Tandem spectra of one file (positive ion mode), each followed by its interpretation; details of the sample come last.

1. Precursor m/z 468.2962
strong (>30%): 277.1799 [C17H25O3+] 207.1014 [C12H15O3+] 127.0755 [C7H11O2+] 57.0704 [C4H9+]
medium (5-30%): 391.2475 [C23H35O5+ (C2H7NO2 lost)] 347.2221 [C21H31O4+] 307.1902 [C18H27O4+] 276.1720 [C17H24O3+•] 265.1801 [C16H25O3+] 261.1491 [C16H21O3+] 193.1225 [C12H17O2+] 179.1063 [C11H15O2+] 133.0855 89.0597
Which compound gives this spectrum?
Likely formula C25H38O7 ([M+NH4]+, ion C25H42NO7+). Observed at 7.0 min.

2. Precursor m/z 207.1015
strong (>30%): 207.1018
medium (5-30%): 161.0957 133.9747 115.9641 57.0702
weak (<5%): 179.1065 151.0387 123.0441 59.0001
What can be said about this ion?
Ion formula C12H15O3+; adduct and structure open. Observed at 7.6 min.

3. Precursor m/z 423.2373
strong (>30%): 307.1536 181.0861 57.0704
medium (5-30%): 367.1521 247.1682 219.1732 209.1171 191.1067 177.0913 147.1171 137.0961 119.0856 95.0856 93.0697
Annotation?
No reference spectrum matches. Formula candidates: C23H35O7+ 0.67. If right, neutral C23H34O7, [M+H]+. If C23H35O7+: assigned ions: 307.1536 C17H23O5+, 209.1171 C12H17O3+, 191.1067 C12H15O2+, 181.0861 C10H13O3+, 177.0913 C11H13O2+, 147.1171 C11H15+, 137.0961 C9H13O+, 119.0856 C9H11+, 95.0856 C7H11+, 93.0697 C7H9+, 57.0704 C4H9+. Observed at 7.2 min.

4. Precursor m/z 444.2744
strong (>30%): 300.1958 [C19H26NO2+] 57.0704 [C4H9+]
medium (5-30%): 444.2755 [precursor] 384.2531 [C24H34NO3+ (C2H4O2 lost)]
What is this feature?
Ion formula probably C26H38NO5+. Observed at 7.6 min.

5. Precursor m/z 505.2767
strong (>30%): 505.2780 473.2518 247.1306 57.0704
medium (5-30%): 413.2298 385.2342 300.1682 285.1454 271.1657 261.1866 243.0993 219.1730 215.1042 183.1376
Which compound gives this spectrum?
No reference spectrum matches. No confident formula. Small ions: 57.0704 C4H9+. Observed at 6.8 min.

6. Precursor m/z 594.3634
strong (>30%): 259.1329 [C16H19O3+] 203.0701 [C12H11O3+] 57.0704 [C4H9+]
medium (5-30%): 531.3323 [C31H47O7+ (CH5NO2 lost)] 315.1949 [C20H27O3+] 313.1794 [C20H25O3+] 301.1797 [C19H25O3+] 245.1176 [C15H17O3+] 241.1219 [C16H17O2+] 229.1230 [C15H17O2+] 217.0850 [C13H13O3+] 175.0756 [C11H11O2+] 137.0959 [C9H13O+] 135.0438 [C8H7O2+]
Which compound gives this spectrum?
Ion formula probably C32H52NO9+. Observed at 8.3 min.

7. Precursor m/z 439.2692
strong (>30%): 57.0704 [C4H9+]
medium (5-30%): 407.2418 [C23H35O6+ (CH4O lost)] 376.3188 323.1855 [C18H27O5+] 311.1856 [C17H27O5+] 265.1795 [C16H25O3+] 249.1844 [C16H25O2+] 211.1329 [C12H19O3+] 209.1173 [C12H17O3+] 193.1227 [C12H17O2+] 155.0702 [C8H11O3+] 127.0754 [C7H11O2+] 95.0491 [C6H7O+]
weak (<5%): 175.1115 [C12H15O+]
Which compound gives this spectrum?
Likely formula C24H38O7 ([M+H]+, ion C24H39O7+). Observed at 7.6 min.

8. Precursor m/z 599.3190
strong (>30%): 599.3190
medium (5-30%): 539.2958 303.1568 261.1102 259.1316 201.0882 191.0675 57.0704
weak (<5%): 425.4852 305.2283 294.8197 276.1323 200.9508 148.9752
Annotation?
[M+Na]+ of C32H48O9; best candidate, uncertain: Oleandrin, COC1CC(OC2CCC3(C)C(CCC4C3CCC3(C)C(C5=CC(=O)OC5)C(OC(C)=O)CC43O)C2)OC(C)C1O. Observed at 7.8 min.

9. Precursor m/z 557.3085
strong (>30%): 557.3071 [precursor]
medium (5-30%): 416.3549 191.1042 [C10H16NaO2+] 176.1208 150.8208 72.9586 57.0704 [C4H9+]
What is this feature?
Ion formula probably C30H46NaO8+. Observed at 8.5 min.

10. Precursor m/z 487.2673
strong (>30%): 487.2679 [precursor] 455.2399 [C25H36NaO6+ (CH4O lost)] 57.0704 [C4H9+]
medium (5-30%): 368.1956 345.2406 [C20H34NaO3+]
weak (<5%): 383.1458 373.2382 [C23H33O4+] 347.1840 [C18H28NaO5+] 289.1806 [C18H25O3+] 244.9924 177.2247 129.8451 104.9112 84.0223
Identity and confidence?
Ion formula probably C26H40NaO7+. Observed at 8.2 min.

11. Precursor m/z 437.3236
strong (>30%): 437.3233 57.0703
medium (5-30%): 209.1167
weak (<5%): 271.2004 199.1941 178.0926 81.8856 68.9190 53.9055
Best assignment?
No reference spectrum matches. No confident formula. Small ions: 57.0703 C4H9+. Observed at 6.8 min.

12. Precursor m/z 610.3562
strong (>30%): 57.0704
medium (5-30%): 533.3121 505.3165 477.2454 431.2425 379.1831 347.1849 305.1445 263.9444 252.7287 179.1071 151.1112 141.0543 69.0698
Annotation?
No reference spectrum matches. No confident formula. Small ions: 141.0543 C7H9O3+, 69.0698 C5H9+, 57.0704 C4H9+. Observed at 7.8 min.

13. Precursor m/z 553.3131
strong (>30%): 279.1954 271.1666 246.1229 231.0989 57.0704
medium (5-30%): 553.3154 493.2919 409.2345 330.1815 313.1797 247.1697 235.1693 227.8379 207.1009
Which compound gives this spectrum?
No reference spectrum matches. Formula candidates: C31H46NaO7+ 0.32. Small ions: 57.0704 C4H9+. Observed at 8.4 min.

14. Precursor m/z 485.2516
strong (>30%): 485.2489 [precursor]
medium (5-30%): 381.2406 [C23H34NaO3+] 296.1748 [C18H25NaO2+•] 97.0648 [C6H9O+] 57.0703 [C4H9+]
weak (<5%): 341.2106 [C22H29O3+] 311.1714 281.1504 [C17H22NaO2+] 201.0889 [C11H14NaO2+]
What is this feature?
Ion formula probably C26H38NaO7+. Observed at 7.9 min.

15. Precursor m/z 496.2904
strong (>30%): 261.1122 [C15H17O4+] 205.1226 [C13H17O2+] 57.0704 [C4H9+]
medium (5-30%): 317.1750 [C19H25O4+] 289.1795 [C18H25O3+] 261.1844 [C17H25O2+] 233.1176 [C14H17O3+] 215.1068 [C14H15O2+] 187.1118 [C13H15O+] 177.0548 [C10H9O3+] 159.1168 [C12H15+]
weak (<5%): 401.2324 243.1744
What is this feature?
Likely formula C26H38O8 ([M+NH4]+, ion C26H42NO8+). Observed at 7.0 min.

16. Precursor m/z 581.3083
strong (>30%): 275.0893 [C13H16NaO5+] 233.0790 [C11H14NaO4+] 193.0856 [C11H13O3+]
medium (5-30%): 581.3071 [precursor] 404.6832 360.1553 333.1309 [C16H22NaO6+] 323.1583 302.9706 301.1413 [C16H22NaO4+] 217.0839 [C11H14NaO3+] 205.0473 [C9H10NaO4+] 97.0789 57.0704 [C4H9+]
Identity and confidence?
Ion formula probably C32H46NaO8+. Observed at 7.9 min.

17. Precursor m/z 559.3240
strong (>30%): 559.3245 [precursor] 499.3001 329.1708 57.0704 [C4H9+]
medium (5-30%): 414.2371 [C23H35NaO5+•] 399.2131 [C22H32NaO5+] 385.2354 [C22H34NaO4+] 371.2206 367.2229 341.1723 [C19H26NaO4+] 315.1581 [C19H23O4+] 299.1620 [C17H24NaO3+] 289.1788 255.1747 [C18H23O+]
Identity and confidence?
Ion formula probably C30H48NaO8+. Observed at 6.9 min.
Chance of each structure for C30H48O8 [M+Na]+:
Pladienolide B, CCC(O)C(C)C1OC1CC(C)C=CC=C(C)C1OC(=O)CC(O)CCC(C)(O)C(OC(C)=O)C=CC1C 0.10
something else 0.90

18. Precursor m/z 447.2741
strong (>30%): 447.2703 [precursor] 387.2531 [C24H35O4+ (C2H4O2 lost)] 57.0704 [C4H9+]
medium (5-30%): 377.6616 373.2382 [C23H33O4+ (C3H6O2 lost)] 331.2274 [C21H31O3+] 329.1733 303.1948 [C19H27O3+] 289.1805 [C18H25O3+] 287.1641 [C18H23O3+] 229.1038 205.1229 [C13H17O2+] 165.0523 70.9638
Annotation?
Ion formula probably C26H39O6+. Observed at 8.2 min.

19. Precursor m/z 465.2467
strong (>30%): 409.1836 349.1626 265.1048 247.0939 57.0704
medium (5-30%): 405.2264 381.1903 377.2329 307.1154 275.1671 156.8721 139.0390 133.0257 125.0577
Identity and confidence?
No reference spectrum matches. Formula candidates: C23H38NaO8+ 0.26. Mass differences fit C4H8 to 409.1836. Small ions: 139.0390 C7H7O3+, 57.0704 C4H9+. Observed at 6.9 min.

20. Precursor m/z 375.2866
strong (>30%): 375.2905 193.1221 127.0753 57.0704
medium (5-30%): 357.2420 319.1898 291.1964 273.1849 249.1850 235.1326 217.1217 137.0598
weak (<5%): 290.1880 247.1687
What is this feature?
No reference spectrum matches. Formula candidates: C22H40NaO3+ 0.09. Small ions: 137.0598 C8H9O2+, 127.0753 C7H11O2+, 57.0704 C4H9+. Observed at 8.1 min.

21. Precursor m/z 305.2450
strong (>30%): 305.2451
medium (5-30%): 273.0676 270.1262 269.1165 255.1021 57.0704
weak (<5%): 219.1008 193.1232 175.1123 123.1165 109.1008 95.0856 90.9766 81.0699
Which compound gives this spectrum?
Ion formula C18H34NaO2+; adduct and structure open. This ion alone may not settle the call. Observed at 7.1 min.

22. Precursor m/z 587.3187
strong (>30%): 387.1769 [C20H28NaO6+] 57.0704 [C4H9+]
medium (5-30%): 443.2390 [C24H36NaO6+] 401.1577 [C20H26NaO7+] 394.4684 369.1669 [C20H26NaO5+] 331.1150 [C16H20NaO6+] 315.1210 [C16H20NaO5+] 313.1394 313.1045 [C16H18NaO5+] 302.1115 [C15H19NaO5+•] 209.1150 [C10H18NaO3+] 150.0288 59.0609
Best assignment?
Likely formula C31H48O9 ([M+Na]+, ion C31H48NaO9+). This scan alone may not settle the call. Observed at 8.3 min.

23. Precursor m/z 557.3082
strong (>30%): 557.3080 [precursor] 497.2875 [C28H42NaO6+ (C2H4O2 lost)] 57.0704 [C4H9+]
medium (5-30%): 384.2268 [C22H33NaO4+•] 299.1615 [C17H24NaO3+] 287.1632 286.1548 283.1670 [C17H24NaO2+] 263.1637 [C16H23O3+] 221.1535 [C14H21O2+] 201.0886 [C11H14NaO2+] 127.0754 [C7H11O2+]
weak (<5%): 373.2356 [C21H34NaO4+] 247.1701 [C16H23O2+]
Annotation?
Ion formula probably C30H46NaO8+. Observed at 8.1 min.

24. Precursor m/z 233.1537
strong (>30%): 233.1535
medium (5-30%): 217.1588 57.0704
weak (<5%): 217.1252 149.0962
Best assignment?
Ion formula C15H21O2+; adduct and structure open. Observed at 7.7 min.

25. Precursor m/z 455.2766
strong (>30%): 455.2765 [precursor] 423.2512 [C25H36NaO4+ (CH4O lost)]
medium (5-30%): 399.1408 255.1713 [C16H24NaO+] 233.1897 [C16H25O+] 191.0685 [C9H12NaO3+] 57.0704 [C4H9+]
weak (<5%): 437.2662 [C26H38NaO4+ (H2O lost)] 118.0806 68.9063
Annotation?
Ion formula probably C26H40NaO5+. This ion alone may not settle the call. Observed at 6.9 min.

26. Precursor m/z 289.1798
strong (>30%): 289.1795 [precursor] 233.1175 [C14H17O3+ (C4H8 lost)] 159.1167 [C12H15+] 90.9767 57.0704 [C4H9+]
medium (5-30%): 261.1830 220.9355 216.8305 205.1223 [C13H17O2+ (C5H8O lost)] 187.1114 [C13H15O+] 177.0547 [C10H9O3+] 154.1788 69.0701 [C5H9+]
weak (<5%): 60.9540
Which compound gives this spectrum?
Ion formula probably C18H25O3+. This scan alone may not settle the call. Observed at 7.0 min.

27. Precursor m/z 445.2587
strong (>30%): 341.2109 [C22H29O3+] 301.1797 [C19H25O3+] 233.1900 [C16H25O+] 57.0704 [C4H9+]
medium (5-30%): 445.2597 [precursor] 403.2481 [C24H35O5+ (C2H2O lost)] 385.2377 [C24H33O4+ (C2H4O2 lost)] 359.2207 [C22H31O4+ (C4H6O2 lost)] 357.2425 [C23H33O3+ (C3H4O3 lost)] 329.1737 [C20H25O4+] 311.1645 [C20H23O3+] 283.1692 [C19H23O2+] 255.1740 [C18H23O+] 215.1064 [C14H15O2+]
What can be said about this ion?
Likely formula C26H36O6 ([M+H]+, ion C26H37O6+). Observed at 7.3 min.
Chance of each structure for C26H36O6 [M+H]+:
CCCCC(=O)OCC(=O)C1(O)CCC2C3CCC4=CC(=O)CCC4(C)C3C(=O)CC21C 0.14
CC(C)(C)C(=O)OCC(=O)C1(O)CCC2C3CCC4=CC(=O)CCC4(C)C3C(=O)CC21C 0.12
CC(C)(C)C(=O)OCC(=O)C1(O)CCC2C3CCC4=CC(=O)C=CC4(C)C3C(O)CC21C 0.09
something else 0.65

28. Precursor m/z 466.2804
strong (>30%): 407.2431 [C23H35O6+ (C2H5NO lost)] 406.2353 [C23H34O6+•] 300.1964 [C19H26NO2+] 57.0704 [C4H9+]
medium (5-30%): 305.1742 [C18H25O4+] 261.1859 [C17H25O2+] 243.1740 [C17H23O+] 231.1015 [C14H15O3+] 205.1224 [C13H17O2+] 203.1066 [C13H15O2+] 97.0648 [C6H9O+]
weak (<5%): 389.2361 345.2416 [C22H33O3+] 249.1115 [C14H17O4+]
What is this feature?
Ion formula probably C25H40NO7+. This scan alone may not settle the call. Observed at 7.6 min.

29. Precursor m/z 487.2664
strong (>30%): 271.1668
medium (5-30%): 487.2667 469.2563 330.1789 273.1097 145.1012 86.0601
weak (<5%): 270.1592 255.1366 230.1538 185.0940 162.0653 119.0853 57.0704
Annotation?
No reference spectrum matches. No confident formula. Mass differences fit H2O to 469.2563. Small ions: 145.1012 C11H13+, 86.0601 C4H8NO+. Observed at 6.8 min.

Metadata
Source given for the study: environmental samples
MS platform: Q Exactive
Study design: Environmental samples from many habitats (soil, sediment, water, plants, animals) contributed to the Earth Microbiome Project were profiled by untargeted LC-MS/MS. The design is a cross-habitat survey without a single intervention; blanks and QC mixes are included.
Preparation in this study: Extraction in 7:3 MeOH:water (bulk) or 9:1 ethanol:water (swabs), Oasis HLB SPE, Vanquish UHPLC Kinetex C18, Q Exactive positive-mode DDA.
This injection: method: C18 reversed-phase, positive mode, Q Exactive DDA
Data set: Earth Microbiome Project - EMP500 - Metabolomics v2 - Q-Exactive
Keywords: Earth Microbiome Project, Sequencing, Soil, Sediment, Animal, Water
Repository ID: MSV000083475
